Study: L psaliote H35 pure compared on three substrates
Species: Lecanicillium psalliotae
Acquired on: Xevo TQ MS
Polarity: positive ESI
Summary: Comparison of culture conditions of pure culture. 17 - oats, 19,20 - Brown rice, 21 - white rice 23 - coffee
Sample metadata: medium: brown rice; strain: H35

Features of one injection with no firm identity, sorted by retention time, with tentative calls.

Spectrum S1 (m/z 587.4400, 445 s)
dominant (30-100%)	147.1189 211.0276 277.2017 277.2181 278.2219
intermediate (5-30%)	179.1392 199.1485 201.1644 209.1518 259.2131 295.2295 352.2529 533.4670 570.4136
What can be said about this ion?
Neutral losses: NH3 to 570.4136.

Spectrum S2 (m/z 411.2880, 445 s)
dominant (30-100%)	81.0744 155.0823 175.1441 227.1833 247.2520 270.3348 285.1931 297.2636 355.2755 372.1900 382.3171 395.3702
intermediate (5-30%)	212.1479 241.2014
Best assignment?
Low-mass fragments fit 155.0823 C7H11N2O2+.

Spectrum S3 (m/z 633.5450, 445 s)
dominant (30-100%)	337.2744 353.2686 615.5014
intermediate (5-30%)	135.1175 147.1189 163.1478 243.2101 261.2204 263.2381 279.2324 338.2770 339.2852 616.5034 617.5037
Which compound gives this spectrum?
Low-mass fragments fit 163.1478 C12H19+, 135.1175 C10H15+.

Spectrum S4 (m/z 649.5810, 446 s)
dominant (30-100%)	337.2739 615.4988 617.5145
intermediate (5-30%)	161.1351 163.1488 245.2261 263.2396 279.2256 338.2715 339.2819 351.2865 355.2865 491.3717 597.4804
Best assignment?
Low-mass fragments fit 163.1488 C12H19+.

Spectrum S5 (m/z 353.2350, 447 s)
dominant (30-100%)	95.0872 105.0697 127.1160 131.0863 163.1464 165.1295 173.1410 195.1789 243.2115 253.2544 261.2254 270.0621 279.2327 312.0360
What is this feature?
Low-mass fragments fit 131.0863 C10H11+, 105.0697 C8H9+.

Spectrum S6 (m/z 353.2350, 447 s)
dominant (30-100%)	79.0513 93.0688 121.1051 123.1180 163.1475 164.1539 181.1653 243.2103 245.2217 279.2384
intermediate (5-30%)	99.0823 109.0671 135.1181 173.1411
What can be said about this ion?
Unassigned.

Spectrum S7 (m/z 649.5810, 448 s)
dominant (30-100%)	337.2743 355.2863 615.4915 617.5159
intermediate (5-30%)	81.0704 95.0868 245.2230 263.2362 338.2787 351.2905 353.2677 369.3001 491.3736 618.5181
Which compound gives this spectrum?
Low-mass fragments fit 81.0704 C6H9+.

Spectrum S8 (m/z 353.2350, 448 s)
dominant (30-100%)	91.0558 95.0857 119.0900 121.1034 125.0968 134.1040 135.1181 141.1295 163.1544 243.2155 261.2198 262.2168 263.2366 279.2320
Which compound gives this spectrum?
Low-mass fragments fit 125.0968 C8H13O+, 95.0857 C7H11+.

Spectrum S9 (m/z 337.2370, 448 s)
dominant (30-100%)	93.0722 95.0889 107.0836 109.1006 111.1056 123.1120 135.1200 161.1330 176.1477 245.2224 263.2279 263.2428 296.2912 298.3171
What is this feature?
Ion formula probably C20H33O4+. This scan alone may not settle the call.

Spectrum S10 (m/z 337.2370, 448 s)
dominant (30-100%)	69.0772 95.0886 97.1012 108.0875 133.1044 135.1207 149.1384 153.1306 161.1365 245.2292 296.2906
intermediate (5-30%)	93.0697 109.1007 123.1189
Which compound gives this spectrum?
Ion formula probably C20H33O4+.

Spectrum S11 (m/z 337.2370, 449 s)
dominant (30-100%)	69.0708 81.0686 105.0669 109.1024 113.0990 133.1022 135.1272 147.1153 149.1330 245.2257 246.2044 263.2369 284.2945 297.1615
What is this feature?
Ion formula probably C20H33O4+. This scan alone may not settle the call.

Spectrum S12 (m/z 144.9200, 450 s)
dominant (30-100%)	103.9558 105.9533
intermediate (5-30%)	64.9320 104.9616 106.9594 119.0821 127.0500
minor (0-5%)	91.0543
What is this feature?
Reads as inorganic or metal-containing ion.

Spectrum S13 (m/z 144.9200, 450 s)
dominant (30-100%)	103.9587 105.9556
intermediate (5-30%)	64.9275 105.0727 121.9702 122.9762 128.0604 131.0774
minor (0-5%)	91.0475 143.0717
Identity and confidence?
Reads as inorganic or metal-containing ion.

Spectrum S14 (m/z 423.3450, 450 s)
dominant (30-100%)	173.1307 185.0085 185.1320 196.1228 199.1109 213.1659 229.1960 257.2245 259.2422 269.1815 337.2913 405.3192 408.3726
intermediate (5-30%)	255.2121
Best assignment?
Not annotated.

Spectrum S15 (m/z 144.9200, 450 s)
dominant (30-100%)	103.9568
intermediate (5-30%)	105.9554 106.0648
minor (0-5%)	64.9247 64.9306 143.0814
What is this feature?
Reads as inorganic or metal-containing ion.

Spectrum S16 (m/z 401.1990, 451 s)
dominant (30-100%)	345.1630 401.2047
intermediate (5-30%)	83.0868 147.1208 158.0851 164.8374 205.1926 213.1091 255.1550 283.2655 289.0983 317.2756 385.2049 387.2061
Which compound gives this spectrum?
Unassigned.

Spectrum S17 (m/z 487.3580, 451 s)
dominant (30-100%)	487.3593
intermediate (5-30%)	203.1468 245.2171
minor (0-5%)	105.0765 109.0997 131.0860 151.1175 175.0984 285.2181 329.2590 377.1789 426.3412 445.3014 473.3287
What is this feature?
Low-mass fragments fit 131.0860 C10H11+.

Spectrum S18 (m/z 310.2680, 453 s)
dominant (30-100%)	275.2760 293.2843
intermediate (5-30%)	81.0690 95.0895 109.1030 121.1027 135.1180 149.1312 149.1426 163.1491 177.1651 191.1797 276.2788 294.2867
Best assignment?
Not annotated.

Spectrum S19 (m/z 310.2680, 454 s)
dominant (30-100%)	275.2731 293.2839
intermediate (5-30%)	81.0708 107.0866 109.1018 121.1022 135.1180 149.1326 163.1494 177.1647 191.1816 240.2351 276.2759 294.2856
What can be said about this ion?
Low-mass fragments fit 109.1018 C8H13+, 81.0708 C6H9+.

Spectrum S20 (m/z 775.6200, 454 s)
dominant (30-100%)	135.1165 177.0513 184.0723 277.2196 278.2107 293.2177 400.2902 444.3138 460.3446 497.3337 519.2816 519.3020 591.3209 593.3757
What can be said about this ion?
Low-mass fragments fit 135.1165 C10H15+.

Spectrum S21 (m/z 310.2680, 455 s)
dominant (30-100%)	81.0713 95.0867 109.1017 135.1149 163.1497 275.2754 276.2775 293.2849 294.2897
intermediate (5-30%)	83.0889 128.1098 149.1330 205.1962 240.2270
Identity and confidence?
Low-mass fragments fit 109.1017 C8H13+.

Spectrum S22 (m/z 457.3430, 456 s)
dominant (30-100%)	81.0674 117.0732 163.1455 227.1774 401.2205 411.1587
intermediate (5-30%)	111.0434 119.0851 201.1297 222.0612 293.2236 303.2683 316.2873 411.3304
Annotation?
Low-mass fragments fit 119.0851 C9H11+.

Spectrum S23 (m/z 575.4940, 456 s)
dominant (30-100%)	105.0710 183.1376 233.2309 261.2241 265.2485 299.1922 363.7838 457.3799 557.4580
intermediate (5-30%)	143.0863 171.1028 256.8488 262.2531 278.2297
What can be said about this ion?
Low-mass fragments fit 171.1028 C9H15O3+, 143.0863 C11H11+.

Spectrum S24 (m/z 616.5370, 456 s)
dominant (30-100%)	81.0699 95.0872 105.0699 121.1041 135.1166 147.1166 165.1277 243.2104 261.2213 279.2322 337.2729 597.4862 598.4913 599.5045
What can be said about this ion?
Low-mass fragments fit 165.1277 C11H17O+, 147.1166 C11H15+, 135.1166 C10H15+, 105.0699 C8H9+, 81.0699 C6H9+.

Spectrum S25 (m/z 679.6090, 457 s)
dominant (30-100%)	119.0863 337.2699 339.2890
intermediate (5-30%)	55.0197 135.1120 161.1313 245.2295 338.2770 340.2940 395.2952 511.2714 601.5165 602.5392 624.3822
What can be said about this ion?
Low-mass fragments fit 119.0863 C9H11+.

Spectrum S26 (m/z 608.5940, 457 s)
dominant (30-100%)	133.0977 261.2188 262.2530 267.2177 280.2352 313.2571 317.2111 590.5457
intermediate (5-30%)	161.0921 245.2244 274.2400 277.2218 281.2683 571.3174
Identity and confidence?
Low-mass fragments fit 161.0921 C6H13N2O3+, 133.0977 C5H13N2O2+.

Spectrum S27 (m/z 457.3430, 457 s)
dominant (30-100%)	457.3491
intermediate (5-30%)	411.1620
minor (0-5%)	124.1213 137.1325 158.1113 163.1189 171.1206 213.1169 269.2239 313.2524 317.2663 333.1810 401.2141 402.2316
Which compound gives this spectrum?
Low-mass fragments fit 137.1325 C10H17+.

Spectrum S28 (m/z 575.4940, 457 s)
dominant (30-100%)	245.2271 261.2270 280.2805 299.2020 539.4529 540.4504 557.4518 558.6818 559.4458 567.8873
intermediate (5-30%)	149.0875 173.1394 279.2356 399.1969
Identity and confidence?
Low-mass fragments fit 173.1394 C7H17N4O+.

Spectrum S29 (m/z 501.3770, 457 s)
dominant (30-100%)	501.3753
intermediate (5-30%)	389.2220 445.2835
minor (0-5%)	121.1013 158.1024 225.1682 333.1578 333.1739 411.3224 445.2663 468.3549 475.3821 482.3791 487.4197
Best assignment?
Low-mass fragments fit 121.1013 C9H13+.
